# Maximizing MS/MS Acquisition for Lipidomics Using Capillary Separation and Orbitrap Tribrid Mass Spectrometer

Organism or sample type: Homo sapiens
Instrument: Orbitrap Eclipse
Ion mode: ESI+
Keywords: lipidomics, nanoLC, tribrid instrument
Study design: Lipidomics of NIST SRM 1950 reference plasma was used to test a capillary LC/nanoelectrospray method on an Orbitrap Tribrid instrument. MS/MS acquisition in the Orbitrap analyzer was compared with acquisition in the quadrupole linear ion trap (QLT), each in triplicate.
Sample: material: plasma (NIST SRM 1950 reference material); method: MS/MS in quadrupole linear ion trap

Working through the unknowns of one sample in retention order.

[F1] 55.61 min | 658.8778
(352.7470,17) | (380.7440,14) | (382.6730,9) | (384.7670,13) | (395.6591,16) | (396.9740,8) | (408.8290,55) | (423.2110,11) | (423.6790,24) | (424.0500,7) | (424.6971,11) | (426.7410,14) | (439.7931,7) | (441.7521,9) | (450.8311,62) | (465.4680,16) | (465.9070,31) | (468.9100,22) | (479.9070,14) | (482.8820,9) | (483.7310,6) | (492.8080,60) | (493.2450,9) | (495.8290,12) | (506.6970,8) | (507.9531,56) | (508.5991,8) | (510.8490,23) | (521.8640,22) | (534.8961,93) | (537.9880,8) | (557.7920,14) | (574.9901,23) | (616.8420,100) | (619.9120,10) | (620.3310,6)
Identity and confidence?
Reads as inorganic or metal-containing ion.

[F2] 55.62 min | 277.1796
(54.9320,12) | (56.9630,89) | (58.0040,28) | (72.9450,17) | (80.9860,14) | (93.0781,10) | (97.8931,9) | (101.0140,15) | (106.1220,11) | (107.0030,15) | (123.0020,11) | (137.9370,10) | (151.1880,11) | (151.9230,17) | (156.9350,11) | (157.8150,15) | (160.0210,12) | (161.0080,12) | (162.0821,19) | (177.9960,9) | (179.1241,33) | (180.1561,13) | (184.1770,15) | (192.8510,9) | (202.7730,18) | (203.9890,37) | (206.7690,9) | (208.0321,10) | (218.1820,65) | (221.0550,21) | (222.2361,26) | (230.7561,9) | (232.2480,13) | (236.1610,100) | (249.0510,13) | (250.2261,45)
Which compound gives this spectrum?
Tentative composition C17H25O3+. Another ion of the same compound would help confirm this. Much of the strong signal is not assigned to this ion.

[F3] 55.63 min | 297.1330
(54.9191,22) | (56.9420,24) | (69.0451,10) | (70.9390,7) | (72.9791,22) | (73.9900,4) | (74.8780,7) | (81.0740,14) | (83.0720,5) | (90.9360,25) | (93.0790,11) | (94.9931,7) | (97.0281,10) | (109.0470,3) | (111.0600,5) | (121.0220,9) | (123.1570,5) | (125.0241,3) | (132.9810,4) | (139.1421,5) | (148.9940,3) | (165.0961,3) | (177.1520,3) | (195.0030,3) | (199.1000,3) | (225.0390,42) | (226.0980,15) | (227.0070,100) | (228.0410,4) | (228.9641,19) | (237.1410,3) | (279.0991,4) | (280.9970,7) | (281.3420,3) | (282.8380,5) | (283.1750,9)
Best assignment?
Unassigned.

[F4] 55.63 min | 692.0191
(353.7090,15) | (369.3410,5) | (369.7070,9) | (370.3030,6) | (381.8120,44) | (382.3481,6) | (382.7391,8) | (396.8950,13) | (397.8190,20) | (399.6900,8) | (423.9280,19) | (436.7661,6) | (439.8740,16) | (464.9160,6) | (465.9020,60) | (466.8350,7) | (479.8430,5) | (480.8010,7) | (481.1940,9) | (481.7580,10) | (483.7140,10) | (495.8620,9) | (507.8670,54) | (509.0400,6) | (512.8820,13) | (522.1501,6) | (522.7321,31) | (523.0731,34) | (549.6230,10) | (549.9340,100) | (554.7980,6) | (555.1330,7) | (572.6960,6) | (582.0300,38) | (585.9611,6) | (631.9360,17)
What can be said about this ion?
Reads as inorganic or metal-containing ion.

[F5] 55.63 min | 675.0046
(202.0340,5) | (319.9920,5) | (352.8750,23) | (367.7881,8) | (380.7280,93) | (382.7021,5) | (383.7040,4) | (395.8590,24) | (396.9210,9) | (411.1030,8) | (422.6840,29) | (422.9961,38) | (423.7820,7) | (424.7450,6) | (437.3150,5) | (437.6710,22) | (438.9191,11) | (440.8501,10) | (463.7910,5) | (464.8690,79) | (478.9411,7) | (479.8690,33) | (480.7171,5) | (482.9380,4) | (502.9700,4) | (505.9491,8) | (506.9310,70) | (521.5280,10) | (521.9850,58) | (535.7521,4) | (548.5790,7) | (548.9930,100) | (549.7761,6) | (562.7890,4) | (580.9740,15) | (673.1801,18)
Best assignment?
Reads as inorganic or metal-containing ion.

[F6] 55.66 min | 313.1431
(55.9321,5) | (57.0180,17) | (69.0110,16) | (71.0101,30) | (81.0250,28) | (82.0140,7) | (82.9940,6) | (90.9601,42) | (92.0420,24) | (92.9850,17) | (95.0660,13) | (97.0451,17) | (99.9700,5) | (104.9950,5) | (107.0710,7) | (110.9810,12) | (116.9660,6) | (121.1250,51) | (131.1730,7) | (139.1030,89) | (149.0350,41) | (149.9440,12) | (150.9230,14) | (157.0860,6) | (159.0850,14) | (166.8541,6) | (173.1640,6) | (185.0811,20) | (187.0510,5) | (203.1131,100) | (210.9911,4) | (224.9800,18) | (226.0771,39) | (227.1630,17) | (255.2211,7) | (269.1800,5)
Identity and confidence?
Unknown.

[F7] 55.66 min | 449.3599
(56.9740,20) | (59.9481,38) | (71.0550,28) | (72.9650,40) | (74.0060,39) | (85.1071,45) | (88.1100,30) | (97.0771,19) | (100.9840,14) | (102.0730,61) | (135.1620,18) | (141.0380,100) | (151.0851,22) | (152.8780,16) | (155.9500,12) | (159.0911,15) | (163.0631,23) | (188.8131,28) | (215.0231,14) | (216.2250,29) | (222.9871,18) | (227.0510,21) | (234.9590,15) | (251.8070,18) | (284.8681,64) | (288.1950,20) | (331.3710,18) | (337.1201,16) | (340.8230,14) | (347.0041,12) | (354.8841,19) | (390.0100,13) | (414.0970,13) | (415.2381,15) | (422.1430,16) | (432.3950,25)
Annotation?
Tentative composition C26H50NaO4+. Another ion of the same compound would help confirm this. Much of the strong signal is not assigned to this ion.

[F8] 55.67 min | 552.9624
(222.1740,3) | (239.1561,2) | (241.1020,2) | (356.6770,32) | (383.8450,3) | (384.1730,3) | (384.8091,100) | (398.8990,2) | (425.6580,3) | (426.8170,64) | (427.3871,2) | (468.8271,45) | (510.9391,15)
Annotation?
Reads as inorganic or metal-containing ion.

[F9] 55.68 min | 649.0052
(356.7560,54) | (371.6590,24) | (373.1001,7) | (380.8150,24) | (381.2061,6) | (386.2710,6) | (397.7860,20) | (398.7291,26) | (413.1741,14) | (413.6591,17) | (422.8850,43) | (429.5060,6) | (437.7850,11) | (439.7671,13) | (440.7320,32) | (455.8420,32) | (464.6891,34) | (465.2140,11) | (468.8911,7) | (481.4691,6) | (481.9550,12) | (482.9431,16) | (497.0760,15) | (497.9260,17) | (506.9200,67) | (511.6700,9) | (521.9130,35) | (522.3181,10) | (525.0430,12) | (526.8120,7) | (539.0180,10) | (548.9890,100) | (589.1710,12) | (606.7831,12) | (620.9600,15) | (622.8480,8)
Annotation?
Reads as inorganic or metal-containing ion.

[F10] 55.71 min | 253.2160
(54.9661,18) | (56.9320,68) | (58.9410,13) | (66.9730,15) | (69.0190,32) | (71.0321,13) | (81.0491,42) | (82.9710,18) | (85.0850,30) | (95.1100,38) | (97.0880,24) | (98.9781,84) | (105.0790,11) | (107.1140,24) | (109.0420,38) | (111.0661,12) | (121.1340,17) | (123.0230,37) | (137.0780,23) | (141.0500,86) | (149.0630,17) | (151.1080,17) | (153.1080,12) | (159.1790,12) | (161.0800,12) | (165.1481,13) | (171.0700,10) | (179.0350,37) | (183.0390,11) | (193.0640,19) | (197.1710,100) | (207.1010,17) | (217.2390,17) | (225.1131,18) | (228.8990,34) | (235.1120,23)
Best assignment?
Precursor loses HCl to 217.2390.

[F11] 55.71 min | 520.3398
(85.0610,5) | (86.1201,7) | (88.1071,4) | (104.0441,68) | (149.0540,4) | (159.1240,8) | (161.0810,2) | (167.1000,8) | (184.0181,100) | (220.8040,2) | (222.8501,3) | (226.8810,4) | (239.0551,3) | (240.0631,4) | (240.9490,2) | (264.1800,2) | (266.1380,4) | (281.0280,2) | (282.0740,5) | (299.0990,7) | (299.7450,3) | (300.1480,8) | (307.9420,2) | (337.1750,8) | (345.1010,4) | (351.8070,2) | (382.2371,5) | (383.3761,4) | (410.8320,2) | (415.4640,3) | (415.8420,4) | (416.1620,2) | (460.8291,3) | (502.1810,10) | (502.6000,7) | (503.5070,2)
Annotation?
Ion formula C26H51NO7P+; adduct and structure open. A better scan would help confirm this. Much of the strong signal is not assigned to this ion.

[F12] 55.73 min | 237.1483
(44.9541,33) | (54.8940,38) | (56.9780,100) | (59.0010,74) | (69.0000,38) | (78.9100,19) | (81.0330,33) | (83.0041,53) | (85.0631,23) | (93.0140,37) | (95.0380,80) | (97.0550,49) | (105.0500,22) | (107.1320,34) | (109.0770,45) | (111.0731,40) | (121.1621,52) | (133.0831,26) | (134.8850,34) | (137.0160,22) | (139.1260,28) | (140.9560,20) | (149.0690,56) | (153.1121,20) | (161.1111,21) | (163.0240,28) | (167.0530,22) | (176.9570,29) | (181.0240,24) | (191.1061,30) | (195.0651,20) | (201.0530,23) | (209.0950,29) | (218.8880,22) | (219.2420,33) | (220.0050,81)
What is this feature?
Precursor loses C2H6O to 191.1061.

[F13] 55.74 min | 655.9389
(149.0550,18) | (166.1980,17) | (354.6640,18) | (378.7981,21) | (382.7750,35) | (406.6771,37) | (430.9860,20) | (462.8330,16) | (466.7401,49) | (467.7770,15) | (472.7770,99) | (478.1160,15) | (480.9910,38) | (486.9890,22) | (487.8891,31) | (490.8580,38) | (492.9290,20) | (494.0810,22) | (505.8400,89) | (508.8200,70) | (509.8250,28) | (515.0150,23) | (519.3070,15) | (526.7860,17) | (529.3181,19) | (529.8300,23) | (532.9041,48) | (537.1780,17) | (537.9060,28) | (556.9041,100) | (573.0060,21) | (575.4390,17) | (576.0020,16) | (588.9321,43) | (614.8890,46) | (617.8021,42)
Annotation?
Reads as inorganic or metal-containing ion.

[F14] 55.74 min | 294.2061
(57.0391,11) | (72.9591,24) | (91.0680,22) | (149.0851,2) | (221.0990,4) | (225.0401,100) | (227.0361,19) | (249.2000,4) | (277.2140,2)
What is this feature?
Tentative composition C17H28NO3+. Much of the strong signal is not assigned to this ion.

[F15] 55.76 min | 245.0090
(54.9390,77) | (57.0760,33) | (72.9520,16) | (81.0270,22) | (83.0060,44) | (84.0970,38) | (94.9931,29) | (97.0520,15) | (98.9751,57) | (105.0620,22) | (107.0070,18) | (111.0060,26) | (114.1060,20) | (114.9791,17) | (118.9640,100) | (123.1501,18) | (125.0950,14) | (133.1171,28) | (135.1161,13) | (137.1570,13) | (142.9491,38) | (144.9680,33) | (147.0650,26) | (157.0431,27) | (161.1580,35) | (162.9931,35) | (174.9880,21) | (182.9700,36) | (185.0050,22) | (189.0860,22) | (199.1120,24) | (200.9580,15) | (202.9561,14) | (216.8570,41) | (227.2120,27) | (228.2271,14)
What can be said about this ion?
Unassigned.
